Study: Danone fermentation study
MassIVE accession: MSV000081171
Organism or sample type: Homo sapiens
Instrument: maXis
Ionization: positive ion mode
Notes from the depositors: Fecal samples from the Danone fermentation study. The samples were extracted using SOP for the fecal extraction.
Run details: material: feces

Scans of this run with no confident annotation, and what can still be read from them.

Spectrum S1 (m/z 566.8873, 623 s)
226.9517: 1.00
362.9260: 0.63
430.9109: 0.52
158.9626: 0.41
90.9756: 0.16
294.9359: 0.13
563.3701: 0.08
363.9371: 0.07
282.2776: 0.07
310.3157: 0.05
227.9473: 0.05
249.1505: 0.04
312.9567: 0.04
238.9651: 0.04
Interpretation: Likely inorganic or metal-containing ion. (p = 0.80)

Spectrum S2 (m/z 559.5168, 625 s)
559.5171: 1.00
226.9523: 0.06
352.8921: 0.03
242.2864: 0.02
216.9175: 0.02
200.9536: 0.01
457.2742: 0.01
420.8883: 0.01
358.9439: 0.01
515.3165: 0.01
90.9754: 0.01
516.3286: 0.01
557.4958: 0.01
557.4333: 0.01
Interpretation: Ion formula probably C34H68N2NaO2+. Another ion of the same compound would help confirm this.

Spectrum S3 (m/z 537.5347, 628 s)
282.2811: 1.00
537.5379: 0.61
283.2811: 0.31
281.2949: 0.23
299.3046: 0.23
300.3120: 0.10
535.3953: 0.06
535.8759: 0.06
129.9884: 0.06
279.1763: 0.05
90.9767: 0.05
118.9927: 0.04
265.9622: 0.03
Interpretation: Ion formula C34H69N2O2+; adduct and structure open. A better scan would help confirm this.

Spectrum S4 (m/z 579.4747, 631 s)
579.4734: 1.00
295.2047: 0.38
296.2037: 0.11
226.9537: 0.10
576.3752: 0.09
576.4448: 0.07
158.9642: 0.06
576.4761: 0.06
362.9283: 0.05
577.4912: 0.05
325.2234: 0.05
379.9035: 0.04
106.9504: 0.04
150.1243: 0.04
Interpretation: No formula scored well. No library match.

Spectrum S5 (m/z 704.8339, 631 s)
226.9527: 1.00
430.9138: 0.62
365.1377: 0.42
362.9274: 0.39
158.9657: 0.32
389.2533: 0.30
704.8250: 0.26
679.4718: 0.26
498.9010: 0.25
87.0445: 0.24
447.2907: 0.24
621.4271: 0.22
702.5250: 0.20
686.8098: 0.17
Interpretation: Small ions: 87.0445 C4H7O2+. No formula scored well. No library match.

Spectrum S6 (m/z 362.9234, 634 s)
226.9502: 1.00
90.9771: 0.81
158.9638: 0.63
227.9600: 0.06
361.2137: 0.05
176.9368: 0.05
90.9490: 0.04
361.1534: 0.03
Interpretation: Likely inorganic or metal-containing ion. (p = 0.80)

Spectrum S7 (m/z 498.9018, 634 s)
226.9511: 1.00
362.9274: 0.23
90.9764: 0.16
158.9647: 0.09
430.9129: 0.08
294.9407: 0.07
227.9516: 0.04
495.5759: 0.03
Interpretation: Likely inorganic or metal-containing ion. (p = 0.80)

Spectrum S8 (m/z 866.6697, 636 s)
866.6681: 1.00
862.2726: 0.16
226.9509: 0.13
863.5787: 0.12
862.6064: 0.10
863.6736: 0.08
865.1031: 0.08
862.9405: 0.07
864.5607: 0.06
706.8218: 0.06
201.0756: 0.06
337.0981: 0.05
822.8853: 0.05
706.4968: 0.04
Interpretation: Ion formula probably C48H93NNaO10+. Another ion of the same compound would help confirm this.

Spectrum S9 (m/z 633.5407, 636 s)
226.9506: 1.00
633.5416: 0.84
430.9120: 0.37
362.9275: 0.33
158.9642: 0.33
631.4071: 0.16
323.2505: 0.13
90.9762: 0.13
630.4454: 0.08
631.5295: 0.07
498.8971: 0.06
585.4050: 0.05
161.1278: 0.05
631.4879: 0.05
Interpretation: Likely inorganic or metal-containing ion. (p = 0.80)

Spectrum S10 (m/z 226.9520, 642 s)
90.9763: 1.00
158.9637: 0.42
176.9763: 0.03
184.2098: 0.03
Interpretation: Probably not a sample metabolite as such: salt cluster ion, C3HO4F3Na3+. (p = 0.97)

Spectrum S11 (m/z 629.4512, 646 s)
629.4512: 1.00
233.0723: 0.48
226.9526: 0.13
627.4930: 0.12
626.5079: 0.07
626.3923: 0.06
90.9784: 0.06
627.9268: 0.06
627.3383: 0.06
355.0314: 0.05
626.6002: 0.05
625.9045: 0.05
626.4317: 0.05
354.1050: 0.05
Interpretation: Ion formula probably C37H61N2O6+. A better scan would help confirm this.

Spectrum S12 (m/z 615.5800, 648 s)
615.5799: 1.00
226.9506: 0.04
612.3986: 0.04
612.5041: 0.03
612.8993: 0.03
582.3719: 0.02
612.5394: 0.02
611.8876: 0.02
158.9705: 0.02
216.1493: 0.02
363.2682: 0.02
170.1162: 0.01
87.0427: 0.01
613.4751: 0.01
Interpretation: Ion formula probably C38H76N2NaO2+. Another ion of the same compound would help confirm this.

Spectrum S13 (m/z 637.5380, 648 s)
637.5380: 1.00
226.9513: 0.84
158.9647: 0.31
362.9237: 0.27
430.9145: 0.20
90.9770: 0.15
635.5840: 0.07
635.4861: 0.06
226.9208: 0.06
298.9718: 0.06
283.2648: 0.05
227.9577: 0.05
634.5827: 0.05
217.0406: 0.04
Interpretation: Likely inorganic or metal-containing ion. (p = 0.80)

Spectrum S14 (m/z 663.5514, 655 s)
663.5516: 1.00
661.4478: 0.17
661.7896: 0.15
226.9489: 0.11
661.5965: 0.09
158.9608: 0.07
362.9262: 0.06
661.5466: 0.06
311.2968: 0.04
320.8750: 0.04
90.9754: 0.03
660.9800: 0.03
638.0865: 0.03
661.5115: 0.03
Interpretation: Likely inorganic or metal-containing ion. (p = 0.65)

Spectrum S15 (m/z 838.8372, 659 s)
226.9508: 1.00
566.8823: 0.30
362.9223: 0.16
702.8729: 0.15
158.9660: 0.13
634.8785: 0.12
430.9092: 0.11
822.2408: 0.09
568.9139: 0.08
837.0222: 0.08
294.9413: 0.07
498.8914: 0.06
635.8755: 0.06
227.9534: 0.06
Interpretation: Probably not a sample metabolite as such: salt cluster ion, C12H8O20F6Na11+. (p = 0.77)
